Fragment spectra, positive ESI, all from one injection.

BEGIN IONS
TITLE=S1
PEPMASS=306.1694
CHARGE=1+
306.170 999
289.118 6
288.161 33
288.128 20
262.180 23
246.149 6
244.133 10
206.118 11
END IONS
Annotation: Formula: undetermined. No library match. Retention 42 s.

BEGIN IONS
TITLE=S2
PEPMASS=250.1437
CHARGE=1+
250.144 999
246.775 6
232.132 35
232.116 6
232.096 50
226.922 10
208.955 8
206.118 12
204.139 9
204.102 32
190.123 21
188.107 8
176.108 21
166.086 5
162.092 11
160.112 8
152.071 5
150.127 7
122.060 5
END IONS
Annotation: Small ions: 160.112 C11H14N+, 122.060 C7H8NO+. Formula: undetermined. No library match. Retention 42 s.

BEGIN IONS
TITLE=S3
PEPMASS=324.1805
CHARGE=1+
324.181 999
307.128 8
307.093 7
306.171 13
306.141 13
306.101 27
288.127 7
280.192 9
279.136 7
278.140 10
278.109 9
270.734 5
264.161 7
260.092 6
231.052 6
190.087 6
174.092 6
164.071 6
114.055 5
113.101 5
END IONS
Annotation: Small ions: 114.055 C5H8NO2+. Formula: undetermined. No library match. Retention 43 s.

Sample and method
Source given for the study: environmental samples
Instrument: Q Exactive
Method: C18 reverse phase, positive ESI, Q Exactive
Latitude and longitude as deposited: 34.85 N, 121.48 W
Extract: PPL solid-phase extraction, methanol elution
Material: seawater dissolved organic matter
Project: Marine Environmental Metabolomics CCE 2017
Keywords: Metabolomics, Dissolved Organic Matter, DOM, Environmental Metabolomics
